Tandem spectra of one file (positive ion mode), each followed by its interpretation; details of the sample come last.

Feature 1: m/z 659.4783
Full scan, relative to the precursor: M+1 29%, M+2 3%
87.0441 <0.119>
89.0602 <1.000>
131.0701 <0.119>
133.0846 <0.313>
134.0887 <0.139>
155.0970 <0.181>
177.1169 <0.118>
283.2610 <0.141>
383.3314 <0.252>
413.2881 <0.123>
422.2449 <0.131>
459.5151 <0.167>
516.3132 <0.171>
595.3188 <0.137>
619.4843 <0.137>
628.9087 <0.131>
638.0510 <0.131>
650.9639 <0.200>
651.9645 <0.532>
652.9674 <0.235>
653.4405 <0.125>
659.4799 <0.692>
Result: No annotation. Eluted at 11.3 min. Collision energy 15.

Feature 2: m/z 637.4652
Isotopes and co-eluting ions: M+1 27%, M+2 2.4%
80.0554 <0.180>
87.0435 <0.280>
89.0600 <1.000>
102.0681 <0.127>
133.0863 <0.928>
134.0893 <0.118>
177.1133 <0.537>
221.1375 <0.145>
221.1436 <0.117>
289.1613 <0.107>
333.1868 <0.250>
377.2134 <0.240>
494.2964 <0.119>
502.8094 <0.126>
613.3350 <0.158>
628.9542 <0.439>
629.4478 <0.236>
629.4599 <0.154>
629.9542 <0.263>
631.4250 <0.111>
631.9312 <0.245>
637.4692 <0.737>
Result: No confident match or formula. Eluted at 11.3 min. Collision energy 15.

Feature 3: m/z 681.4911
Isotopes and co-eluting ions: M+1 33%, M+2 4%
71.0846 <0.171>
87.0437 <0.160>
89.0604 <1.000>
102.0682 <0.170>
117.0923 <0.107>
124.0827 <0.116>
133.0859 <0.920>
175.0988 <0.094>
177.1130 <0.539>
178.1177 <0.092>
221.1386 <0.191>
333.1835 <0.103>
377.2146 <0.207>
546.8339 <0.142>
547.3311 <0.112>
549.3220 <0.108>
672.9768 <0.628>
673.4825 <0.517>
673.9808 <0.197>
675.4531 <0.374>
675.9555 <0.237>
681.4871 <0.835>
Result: No annotation. Eluted at 11.3 min. Collision energy 15.

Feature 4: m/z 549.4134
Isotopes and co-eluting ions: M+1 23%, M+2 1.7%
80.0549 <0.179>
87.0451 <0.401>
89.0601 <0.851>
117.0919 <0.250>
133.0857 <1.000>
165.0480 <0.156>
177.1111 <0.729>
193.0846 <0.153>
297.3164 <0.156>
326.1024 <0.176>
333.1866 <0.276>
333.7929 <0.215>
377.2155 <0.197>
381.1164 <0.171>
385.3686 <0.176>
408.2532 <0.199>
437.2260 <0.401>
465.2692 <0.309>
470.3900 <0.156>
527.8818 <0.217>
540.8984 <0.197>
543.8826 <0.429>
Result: Unknown. Eluted at 11.4 min. Collision energy 15.

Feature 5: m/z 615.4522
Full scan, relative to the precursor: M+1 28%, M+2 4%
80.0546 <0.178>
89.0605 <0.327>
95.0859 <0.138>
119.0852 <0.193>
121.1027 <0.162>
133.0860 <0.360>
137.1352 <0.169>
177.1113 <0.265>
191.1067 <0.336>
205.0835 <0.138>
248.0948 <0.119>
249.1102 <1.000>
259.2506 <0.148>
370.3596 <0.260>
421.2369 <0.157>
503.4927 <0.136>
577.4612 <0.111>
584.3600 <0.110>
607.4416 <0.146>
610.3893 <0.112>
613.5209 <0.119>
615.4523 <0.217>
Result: No confident match or formula. Eluted at 11.4 min. Collision energy 15.

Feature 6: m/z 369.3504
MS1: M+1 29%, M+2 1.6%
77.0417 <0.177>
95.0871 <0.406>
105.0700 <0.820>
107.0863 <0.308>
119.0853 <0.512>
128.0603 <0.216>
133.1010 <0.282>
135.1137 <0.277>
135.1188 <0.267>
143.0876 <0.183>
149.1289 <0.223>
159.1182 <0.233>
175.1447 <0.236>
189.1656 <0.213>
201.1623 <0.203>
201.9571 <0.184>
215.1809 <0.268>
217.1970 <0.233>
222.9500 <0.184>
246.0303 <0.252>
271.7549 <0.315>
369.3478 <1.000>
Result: No annotation. Eluted at 11.6 min. Collision energy 15.

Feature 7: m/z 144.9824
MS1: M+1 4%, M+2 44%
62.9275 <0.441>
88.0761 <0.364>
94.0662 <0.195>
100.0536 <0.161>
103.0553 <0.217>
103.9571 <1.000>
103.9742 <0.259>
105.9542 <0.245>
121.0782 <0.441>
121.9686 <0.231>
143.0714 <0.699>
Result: No confident match or formula. Eluted at 11.6 min. Collision energy 15.

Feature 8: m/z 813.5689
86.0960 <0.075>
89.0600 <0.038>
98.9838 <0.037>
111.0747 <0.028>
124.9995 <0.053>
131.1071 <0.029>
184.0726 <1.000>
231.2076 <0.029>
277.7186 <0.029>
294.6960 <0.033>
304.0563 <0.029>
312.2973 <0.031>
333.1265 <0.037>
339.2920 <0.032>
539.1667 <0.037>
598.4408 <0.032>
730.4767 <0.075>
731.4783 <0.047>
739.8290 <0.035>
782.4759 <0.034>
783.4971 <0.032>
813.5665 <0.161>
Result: Main product ions: 184.0726 C5H15NO4P+, 86.0960 C5H12N+. Ion formula probably C44H82N2O9P+. The spectrum may be mixed. Eluted at 11.2 min. Collision energy 15.

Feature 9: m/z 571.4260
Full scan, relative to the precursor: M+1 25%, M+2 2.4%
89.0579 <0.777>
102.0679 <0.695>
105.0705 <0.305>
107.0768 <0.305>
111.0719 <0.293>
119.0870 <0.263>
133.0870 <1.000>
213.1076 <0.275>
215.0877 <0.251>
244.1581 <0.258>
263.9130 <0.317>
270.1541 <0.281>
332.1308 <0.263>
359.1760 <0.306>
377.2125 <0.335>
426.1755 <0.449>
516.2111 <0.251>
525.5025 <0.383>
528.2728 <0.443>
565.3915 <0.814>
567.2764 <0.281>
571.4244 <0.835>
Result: Unknown. Eluted at 11.4 min. Collision energy 15.

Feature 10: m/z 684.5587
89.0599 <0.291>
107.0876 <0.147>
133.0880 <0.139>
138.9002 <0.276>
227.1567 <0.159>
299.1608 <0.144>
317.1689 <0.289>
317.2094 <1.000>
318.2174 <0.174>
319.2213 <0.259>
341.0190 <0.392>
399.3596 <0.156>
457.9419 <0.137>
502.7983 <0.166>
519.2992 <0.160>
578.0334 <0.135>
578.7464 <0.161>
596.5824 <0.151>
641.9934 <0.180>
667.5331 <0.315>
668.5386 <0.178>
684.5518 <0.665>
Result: Losses from the precursor: NH3 to 667.5331. The spectrum may be mixed. Eluted at 11.6 min. Collision energy 15.

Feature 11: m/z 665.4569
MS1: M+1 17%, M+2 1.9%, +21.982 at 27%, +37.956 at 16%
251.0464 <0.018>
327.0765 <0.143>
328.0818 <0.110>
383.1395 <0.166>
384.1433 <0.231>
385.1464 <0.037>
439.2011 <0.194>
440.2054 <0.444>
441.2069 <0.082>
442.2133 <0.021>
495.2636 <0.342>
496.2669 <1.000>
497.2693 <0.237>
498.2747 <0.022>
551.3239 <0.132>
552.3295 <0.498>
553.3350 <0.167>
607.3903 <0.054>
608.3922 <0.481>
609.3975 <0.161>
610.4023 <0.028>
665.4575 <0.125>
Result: Ion formula C42H64O4P+; adduct and structure open. What was isolated is the M+2 isotope of that ion. Eluted at 12.0 min. Collision energy 15.

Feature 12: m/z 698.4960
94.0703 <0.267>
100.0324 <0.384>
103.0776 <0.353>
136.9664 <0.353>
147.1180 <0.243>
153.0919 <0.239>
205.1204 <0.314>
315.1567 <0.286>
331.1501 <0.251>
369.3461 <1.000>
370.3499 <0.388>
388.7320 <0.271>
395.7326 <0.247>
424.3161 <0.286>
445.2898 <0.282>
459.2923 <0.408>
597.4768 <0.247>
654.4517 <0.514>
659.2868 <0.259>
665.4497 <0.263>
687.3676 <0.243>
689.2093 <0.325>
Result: No annotation. The spectrum may be mixed. Eluted at 11.8 min. Collision energy 15.

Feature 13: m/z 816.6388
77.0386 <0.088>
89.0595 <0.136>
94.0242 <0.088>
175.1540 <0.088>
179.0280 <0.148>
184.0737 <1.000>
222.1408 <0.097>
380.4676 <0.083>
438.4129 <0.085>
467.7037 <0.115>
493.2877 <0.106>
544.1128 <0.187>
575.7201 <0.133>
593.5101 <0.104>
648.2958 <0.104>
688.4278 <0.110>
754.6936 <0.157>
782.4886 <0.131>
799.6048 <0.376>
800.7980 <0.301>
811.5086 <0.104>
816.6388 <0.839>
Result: Unassigned. The spectrum may be mixed. Eluted at 11.5 min. Collision energy 15.

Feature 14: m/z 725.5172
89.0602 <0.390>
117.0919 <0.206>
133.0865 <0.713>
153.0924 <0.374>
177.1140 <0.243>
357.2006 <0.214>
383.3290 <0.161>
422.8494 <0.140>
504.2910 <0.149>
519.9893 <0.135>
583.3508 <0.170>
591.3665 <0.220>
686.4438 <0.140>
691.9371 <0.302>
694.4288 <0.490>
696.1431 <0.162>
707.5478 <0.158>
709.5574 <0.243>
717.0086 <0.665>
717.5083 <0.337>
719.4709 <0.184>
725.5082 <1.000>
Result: No confident match or formula. The spectrum may be mixed. Eluted at 11.3 min. Collision energy 15.

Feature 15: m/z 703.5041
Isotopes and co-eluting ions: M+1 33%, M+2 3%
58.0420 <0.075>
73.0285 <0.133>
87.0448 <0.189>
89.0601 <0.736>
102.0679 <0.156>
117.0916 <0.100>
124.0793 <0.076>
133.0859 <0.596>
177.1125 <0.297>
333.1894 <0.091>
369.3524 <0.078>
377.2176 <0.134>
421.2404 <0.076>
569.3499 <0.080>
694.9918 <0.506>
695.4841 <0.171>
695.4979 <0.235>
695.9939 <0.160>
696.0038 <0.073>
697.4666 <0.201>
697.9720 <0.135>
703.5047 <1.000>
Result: No confident match or formula. Eluted at 11.2 min. Collision energy 15.

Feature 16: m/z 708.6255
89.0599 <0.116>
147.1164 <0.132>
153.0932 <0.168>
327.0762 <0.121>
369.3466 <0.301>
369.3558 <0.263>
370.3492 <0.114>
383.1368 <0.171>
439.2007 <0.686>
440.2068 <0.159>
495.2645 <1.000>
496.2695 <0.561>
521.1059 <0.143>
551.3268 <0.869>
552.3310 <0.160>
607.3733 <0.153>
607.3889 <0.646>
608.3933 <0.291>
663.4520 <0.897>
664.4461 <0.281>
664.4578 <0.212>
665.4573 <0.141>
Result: Unassigned. The spectrum may be mixed. Eluted at 11.7 min. Collision energy 15.

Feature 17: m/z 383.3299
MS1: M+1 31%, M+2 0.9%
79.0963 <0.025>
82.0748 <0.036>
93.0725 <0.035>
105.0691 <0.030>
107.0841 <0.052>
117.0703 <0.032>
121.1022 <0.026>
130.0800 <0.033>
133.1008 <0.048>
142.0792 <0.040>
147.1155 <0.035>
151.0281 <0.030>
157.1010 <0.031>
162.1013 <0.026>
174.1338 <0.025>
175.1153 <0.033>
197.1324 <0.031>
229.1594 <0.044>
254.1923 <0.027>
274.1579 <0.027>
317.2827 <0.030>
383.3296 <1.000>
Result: Ion formula probably C27H43O+. Eluted at 11.7 min. Collision energy 15.

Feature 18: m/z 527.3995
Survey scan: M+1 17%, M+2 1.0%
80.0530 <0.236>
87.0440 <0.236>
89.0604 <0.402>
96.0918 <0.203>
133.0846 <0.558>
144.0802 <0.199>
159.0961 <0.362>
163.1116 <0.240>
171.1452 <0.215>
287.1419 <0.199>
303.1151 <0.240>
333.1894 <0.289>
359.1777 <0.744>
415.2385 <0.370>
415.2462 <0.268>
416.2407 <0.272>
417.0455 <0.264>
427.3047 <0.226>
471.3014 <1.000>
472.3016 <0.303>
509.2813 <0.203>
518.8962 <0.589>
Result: Not annotated. Eluted at 11.4 min. Collision energy 15.

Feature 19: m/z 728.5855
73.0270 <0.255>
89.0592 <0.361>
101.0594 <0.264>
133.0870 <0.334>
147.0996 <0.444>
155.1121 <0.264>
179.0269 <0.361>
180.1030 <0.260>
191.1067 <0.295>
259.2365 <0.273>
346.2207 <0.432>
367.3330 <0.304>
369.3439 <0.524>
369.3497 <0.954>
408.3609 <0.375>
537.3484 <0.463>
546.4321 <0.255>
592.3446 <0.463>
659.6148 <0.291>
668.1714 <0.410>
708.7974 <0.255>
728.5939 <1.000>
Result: No annotation. The spectrum may be mixed. Eluted at 11.6 min. Collision energy 15.

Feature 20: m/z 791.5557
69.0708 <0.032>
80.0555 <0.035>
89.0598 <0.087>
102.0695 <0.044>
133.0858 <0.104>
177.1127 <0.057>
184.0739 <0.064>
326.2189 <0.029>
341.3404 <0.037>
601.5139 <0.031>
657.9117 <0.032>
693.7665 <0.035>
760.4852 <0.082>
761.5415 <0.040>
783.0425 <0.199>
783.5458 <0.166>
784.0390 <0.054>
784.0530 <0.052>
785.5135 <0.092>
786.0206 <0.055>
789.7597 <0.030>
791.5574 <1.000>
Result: Unassigned. The spectrum may be mixed. Eluted at 11.2 min. Collision energy 15.

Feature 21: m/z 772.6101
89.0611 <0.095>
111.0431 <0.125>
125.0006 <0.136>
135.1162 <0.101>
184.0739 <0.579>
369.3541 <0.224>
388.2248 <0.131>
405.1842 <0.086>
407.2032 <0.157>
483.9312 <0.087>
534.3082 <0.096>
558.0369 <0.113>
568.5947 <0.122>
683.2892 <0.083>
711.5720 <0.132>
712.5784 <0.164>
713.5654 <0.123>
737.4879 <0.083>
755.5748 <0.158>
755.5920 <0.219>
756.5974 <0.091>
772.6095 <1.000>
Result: Not annotated. The spectrum may be mixed. Eluted at 11.5 min. Collision energy 15.

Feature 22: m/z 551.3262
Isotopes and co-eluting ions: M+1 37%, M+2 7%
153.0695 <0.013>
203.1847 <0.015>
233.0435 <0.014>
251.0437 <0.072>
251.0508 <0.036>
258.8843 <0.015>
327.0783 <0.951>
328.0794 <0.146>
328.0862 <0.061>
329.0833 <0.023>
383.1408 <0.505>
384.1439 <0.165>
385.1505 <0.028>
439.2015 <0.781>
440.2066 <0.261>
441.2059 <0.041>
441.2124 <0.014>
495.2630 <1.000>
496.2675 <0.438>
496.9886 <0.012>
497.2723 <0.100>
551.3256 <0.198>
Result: Main product ions: 495.2630 C30H40O4P+, 327.0783 C18H16O4P+. Tentatively bis(2,4-ditert-butylphenyl) phenyl phosphate, CC(C)(C)c1ccc(OP(=O)(Oc2ccccc2)Oc2ccc(C(C)(C)C)cc2C(C)(C)C)c(C(C)(C)C)c1 (C34H47O4P, [M+H]+). Class: Organic phosphoric acids and derivatives. Eluted at 12.0 min. Collision energy 15.
Ranked candidates for C34H47O4P [M+H]+: 0.67 bis(2,4-ditert-butylphenyl) phenyl phosphate, CC(C)(C)c1ccc(OP(=O)(Oc2ccccc2)Oc2ccc(C(C)(C)C)cc2C(C)(C)C)c(C(C)(C)C)c1; 0.33 something else

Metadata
MS platform: Waters SYNAPT G2-S
